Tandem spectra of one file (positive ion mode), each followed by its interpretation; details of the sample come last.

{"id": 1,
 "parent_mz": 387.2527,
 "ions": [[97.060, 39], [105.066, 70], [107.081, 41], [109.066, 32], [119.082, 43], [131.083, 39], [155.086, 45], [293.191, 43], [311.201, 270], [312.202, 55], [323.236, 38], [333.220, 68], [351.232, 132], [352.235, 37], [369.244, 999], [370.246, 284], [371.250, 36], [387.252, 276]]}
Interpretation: Tentative composition C24H35O4+. A better scan would help confirm this. Confidence 0.86. Retention time: 1026 s.
Annotated peaks: 155.086: C12H11+; 293.191: C21H25O+ (C3H10O3 lost); 311.201: C21H27O2+ (C3H8O2 lost); 333.220: C24H29O+ (3 H2O lost); 351.232: C24H31O2+ (2 H2O lost); 369.244: C24H33O3+ (H2O lost); 387.252: C24H35O4+ (precursor)

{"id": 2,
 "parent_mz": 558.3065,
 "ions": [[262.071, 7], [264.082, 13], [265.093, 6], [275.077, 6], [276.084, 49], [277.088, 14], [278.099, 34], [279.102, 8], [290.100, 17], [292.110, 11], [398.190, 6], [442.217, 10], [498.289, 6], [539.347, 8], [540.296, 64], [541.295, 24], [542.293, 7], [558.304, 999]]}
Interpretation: Likely formula C29H45NO8 ([M+Na]+, ion C29H45NNaO8+). Confidence 0.74. Retention time: 1029 s.
Annotated peaks: 262.071: C13H12NO5+; 265.093: C10H17O8+; 275.077: C11H15O8+; 276.084: C12H15NNaO5+; 278.099: C12H17NNaO5+; 290.100: C13H17NNaO5+; 442.217: C23H33NNaO6+; 498.289: C29H40NO6+ (H5NaO2 lost); 540.296: C29H43NNaO7+ (H2O lost); 558.304: C29H45NNaO8+ (precursor)

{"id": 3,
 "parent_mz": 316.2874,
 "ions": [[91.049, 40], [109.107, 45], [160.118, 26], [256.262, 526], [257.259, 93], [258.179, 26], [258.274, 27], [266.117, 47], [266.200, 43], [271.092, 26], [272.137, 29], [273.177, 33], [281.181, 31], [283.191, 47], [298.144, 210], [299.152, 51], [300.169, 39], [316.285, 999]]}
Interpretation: Tentative composition C18H38NO3+. Confidence 0.57. Retention time: 1041 s.
Annotated peaks: 256.262: C16H34NO+ (C2H4O2 lost); 316.285: C18H38NO3+ (precursor)

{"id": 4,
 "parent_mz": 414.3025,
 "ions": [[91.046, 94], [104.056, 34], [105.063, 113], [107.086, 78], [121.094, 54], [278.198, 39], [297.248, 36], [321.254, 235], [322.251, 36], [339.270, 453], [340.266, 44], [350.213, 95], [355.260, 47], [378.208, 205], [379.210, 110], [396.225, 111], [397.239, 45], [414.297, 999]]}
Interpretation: Ion formula C26H40NO3+; adduct and structure open. Possibly formed in the source. Retention time: 1009 s.

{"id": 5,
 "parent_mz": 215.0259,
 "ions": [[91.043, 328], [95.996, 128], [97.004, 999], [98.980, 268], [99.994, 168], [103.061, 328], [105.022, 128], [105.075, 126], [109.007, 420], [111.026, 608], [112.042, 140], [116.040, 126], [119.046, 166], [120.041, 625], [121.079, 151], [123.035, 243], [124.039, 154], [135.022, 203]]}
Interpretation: No confident formula. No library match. Retention time: 1014 s.

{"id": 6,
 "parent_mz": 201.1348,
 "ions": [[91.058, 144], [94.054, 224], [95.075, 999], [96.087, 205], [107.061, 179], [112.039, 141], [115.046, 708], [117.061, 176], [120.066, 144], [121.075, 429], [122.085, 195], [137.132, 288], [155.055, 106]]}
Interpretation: Small ions: 112.039 C5H6NO2+. No confident formula. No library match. Retention time: 972 s.

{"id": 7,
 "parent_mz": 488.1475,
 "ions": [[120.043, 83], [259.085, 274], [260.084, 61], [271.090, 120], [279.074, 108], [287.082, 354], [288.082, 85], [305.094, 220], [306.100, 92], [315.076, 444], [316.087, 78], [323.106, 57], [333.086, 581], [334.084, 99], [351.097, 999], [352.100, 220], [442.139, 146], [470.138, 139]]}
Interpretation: Tentative composition C26H22N3O7+. Confidence 0.57. Retention time: 974 s.
Ranked candidates for C26H21N3O7 [M+H]+: COc1ccc2c(c1OC)C(=O)N1c3ccccc3C(=O)N(CC(=O)Nc3ccc4c(c3)OCO4)C21 (0.10); something else (0.90)
Annotated peaks: 120.043: C7H6NO+; 259.085: C14H13NO4+•; 279.074: C13H13NO6+•; 287.082: C18H11N2O2+; 305.094: C18H13N2O3+; 315.076: C19H11N2O3+; 323.106: C23H15O2+; 333.086: C19H13N2O4+; 334.084: C18H12N3O4+; 351.097: C19H15N2O5+; 442.139: C25H20N3O5+ (CH2O2 lost); 470.138: C26H20N3O6+ (H2O lost)

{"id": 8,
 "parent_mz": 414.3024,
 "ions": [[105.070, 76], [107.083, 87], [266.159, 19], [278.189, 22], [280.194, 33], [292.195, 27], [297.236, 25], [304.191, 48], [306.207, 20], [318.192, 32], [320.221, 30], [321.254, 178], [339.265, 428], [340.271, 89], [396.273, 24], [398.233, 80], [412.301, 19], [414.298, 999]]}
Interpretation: Tentative composition C26H40NO3+. Retention time: 1038 s.

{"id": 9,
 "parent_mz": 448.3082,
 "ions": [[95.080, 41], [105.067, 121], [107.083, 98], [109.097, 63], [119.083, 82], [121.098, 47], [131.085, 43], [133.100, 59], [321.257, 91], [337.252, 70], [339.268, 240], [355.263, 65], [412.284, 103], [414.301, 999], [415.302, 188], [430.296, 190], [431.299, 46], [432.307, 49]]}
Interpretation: Ion formula C26H42NO5+; adduct and structure open. Retention time: 1046 s.

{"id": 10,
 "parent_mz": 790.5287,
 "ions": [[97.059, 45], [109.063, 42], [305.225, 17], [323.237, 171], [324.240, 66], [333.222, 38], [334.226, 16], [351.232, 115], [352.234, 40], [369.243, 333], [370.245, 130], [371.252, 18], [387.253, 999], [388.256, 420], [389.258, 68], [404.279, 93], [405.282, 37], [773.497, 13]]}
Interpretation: Tentative composition C48H72NO8+. This ion alone may not settle the call. Confidence 0.69. Retention time: 1018 s.
Annotated peaks: 323.237: C23H31O+; 351.232: C24H31O2+; 369.243: C24H33O3+; 387.253: C24H35O4+; 404.279: C24H38NO4+

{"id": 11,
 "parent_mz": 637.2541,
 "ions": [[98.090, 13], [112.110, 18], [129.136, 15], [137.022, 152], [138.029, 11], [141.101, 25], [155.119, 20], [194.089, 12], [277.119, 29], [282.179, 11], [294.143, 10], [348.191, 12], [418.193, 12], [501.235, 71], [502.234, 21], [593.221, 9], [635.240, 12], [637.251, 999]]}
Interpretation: Tentative composition C32H37N4O10+. Confidence 0.58. Retention time: 971 s.
Ranked candidates for C32H36N4O10 [M+H]+: Agrobactin, CC1OC(c2cccc(O)c2O)=NC1C(=O)N(CCCCNC(=O)c1cccc(O)c1O)CCCNC(=O)c1cccc(O)c1O (0.38); Labrenzbactin, COc1cccc(C(=O)NCCCCN(CCCNC(=O)c2cccc(O)c2O)C(=O)C2COC(c3cccc(O)c3O)=N2)c1O (0.04); something else (0.58)
Annotated peaks: 138.029: C5H4N3O2+; 155.119: C8H15N2O+; 277.119: C14H17N2O4+; 348.191: C18H26N3O4+; 502.234: C29H32N3O5+; 593.221: C30H33N4O9+ (C2H4O lost); 637.251: C32H37N4O10+ (precursor)

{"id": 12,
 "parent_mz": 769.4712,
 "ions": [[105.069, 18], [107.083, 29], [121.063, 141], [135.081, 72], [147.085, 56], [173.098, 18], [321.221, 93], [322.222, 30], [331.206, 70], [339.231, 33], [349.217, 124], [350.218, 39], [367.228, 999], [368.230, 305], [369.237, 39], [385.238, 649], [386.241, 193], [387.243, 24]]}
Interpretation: Tentative composition C48H65O8+. Confidence 0.82. Retention time: 970 s.
Annotated peaks: 135.081: C9H11O+; 321.221: C23H29O+; 331.206: C24H27O+; 349.217: C24H29O2+; 367.228: C24H31O3+; 385.238: C24H33O4+

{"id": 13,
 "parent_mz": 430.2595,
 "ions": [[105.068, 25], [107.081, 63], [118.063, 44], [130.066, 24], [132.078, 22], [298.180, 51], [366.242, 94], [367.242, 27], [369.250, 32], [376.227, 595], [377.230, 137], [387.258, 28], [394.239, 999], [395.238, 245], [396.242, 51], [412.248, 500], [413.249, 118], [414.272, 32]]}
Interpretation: Precursor loses H2O to 412.248, 2 H2O to 394.239, 3 H2O to 376.227. Small ions: 107.081 C3H11N2O2+. Tentative formulas, best first: C23H37NNaO5+, score 0.12. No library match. Retention time: 1027 s.

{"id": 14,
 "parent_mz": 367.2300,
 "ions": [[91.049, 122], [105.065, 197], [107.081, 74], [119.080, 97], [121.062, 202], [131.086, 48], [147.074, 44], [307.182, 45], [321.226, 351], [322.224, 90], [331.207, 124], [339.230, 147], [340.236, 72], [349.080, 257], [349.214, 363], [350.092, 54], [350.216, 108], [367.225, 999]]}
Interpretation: Tentative composition C24H31O3+. Retention time: 970 s.

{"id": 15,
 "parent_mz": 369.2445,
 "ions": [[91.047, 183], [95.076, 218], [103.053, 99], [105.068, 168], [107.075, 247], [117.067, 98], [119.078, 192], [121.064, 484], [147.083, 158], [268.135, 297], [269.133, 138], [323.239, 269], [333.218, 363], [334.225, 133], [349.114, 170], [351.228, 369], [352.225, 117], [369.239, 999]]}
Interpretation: Precursor loses CH2O2 to 323.239. No confident formula. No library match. Retention time: 1015 s.

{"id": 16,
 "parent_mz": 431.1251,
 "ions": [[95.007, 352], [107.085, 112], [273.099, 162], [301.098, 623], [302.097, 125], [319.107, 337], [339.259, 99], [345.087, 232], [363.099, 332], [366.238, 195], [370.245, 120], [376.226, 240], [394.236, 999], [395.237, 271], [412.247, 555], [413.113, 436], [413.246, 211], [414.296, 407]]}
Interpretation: Precursor loses H2O to 413.113. Small ions: 107.085 C8H11+. No confident formula. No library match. Retention time: 1015 s.

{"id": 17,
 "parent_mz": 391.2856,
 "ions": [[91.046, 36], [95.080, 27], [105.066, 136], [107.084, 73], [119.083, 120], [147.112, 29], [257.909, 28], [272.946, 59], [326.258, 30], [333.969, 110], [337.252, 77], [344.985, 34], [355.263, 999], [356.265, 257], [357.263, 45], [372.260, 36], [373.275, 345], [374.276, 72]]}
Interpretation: Tentative composition C24H39O4+. This ion alone may not settle the call. Confidence 0.87. Retention time: 985 s.
Annotated peaks: 337.252: C24H33O+ (3 H2O lost); 355.263: C24H35O2+ (2 H2O lost); 373.275: C24H37O3+ (H2O lost)

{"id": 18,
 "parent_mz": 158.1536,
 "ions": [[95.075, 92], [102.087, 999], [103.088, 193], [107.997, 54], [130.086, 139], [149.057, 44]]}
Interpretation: Tentative composition C9H20NO+. A better scan would help confirm this. Much of the strong signal is not assigned to this ion. Retention time: 983 s.

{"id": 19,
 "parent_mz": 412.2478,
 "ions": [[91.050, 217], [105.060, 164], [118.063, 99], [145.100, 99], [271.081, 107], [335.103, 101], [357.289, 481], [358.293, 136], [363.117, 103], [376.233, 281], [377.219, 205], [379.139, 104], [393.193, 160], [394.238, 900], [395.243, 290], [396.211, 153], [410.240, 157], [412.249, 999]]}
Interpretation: Tentative composition C25H34NO4+. A better scan would help confirm this. Retention time: 1028 s.

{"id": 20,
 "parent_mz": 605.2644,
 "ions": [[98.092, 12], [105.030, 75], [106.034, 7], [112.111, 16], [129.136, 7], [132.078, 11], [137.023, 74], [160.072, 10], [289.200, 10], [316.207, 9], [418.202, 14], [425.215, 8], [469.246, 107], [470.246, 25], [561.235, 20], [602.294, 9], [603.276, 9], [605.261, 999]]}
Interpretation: Tentative composition C32H37N4O8+. Confidence 0.82. Retention time: 1032 s.
Ranked candidates for C32H36N4O8 [M+H]+: CC1OC(c2ccccc2)=NC1C(=O)N(CCCCNC(=O)c1cccc(O)c1O)CCCNC(=O)c1cccc(O)c1O (in silico) (0.11); something else (0.89)
Annotated peaks: 105.030: C2H5N2O3+; 112.111: C7H14N+; 137.023: C7H5O3+; 160.072: C5H10N3O3+; 316.207: C23H26N+; 418.202: C26H28NO4+; 470.246: C29H32N3O3+; 561.235: C30H33N4O7+ (C2H4O lost); 605.261: C32H37N4O8+ (precursor)

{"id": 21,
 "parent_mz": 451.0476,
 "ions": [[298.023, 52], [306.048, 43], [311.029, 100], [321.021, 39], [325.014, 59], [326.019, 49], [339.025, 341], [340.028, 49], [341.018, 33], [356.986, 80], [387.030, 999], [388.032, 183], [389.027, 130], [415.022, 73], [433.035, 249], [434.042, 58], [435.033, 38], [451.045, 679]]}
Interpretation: Precursor loses H2O to 433.035, CH2O2 + H2O to 387.030. Tentative formulas, best first: C18H15N2O10S+, score 0.14. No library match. Retention time: 979 s.

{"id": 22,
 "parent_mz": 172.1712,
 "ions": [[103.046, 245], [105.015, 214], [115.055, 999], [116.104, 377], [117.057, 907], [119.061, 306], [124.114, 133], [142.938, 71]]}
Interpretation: Tentative composition C10H22NO+. A better scan would help confirm this. Much of the strong signal is not assigned to this ion. Retention time: 1013 s.

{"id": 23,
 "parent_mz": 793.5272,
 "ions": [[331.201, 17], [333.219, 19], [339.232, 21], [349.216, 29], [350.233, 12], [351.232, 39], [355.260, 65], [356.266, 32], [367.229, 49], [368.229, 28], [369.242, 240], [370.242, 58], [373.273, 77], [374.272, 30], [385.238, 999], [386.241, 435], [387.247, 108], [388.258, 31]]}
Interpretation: Tentative composition C48H73O9+. Confidence 0.51. Retention time: 1000 s.
Ranked candidates for C48H72O9 [M+H]+: CC(CCC(=O)OC1CCC2(C)C(C1)CC(O)C1C2CC(O)C2(C)C(C(C)CCC(=O)O)CCC12)C1CCC2C3C(=O)CC4CC(=O)CCC4(C)C3CC(=O)C12C (0.34); something else (0.66)
Annotated peaks: 367.229: C24H31O3+; 369.242: C24H33O3+; 373.273: C24H37O3+; 385.238: C24H33O4+

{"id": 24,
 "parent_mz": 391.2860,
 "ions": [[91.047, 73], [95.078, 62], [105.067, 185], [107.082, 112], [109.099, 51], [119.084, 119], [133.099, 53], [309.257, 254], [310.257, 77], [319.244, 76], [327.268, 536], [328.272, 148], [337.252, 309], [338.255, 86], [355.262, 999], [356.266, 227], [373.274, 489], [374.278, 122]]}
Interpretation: [M+H-H2O]+ of C24H40O5; probably cholic acid, CC(CCC(=O)O)C1CCC2C3C(O)CC4CC(O)CCC4(C)C3CC(O)C12C or a near isomer. Likely class: Steroids and steroid derivatives. Confidence 0.72. Retention time: 1047 s.
Ranked candidates: Apocholic acid, CC(CCC(=O)O)C1CCC2=C3CCC4CC(O)CCC4(C)C3CC(O)C21C as [M+H]+ (0.30); cholic acid, CC(CCC(=O)O)C1CCC2C3C(O)CC4CC(O)CCC4(C)C3CC(O)C12C as [M+H-H2O]+ (0.17); 3a,7k-chenodeoxy-cholic-acid, CC(CCC(=O)O)C1CCC2C3C(=O)CC4CC(O)CCC4(C)C3CCC12C as [M+H]+ (0.08); 3beta-Hydroxy-11-oxo-5beta-cholan-24-oic Acid, CC(CCC(=O)O)C1CCC2C3CCC4CC(O)CCC4(C)C3C(=O)CC12C as [M+H]+ (0.06); something else (0.39)
Annotated peaks: 309.257: C23H33+ (CH6O4 lost); 319.244: C24H31+ (H8O4 lost); 327.268: C23H35O+ (CH2O2 + H2O lost); 337.252: C24H33O+ (3 H2O lost); 355.262: C24H35O2+ (2 H2O lost); 373.274: C24H37O3+ (H2O lost)

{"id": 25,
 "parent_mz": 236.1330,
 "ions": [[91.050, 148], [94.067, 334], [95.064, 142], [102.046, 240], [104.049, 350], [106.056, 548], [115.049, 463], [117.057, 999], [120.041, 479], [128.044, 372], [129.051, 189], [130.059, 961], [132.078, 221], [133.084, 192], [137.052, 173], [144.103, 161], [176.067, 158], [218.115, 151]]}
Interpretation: Small ions: 144.103 C7H14NO2+, 115.049 C4H7N2O2+. No confident formula. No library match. Retention time: 999 s.

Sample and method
Source: Bacillus velezensis
MS platform: micrOTOF-Q II
Preparation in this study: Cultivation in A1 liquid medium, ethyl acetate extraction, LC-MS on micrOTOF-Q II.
Extract: ethyl acetate
Medium: A1 liquid medium
Material: culture extract
Dataset: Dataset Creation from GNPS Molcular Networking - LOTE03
Keywords: Marine, Bacteria
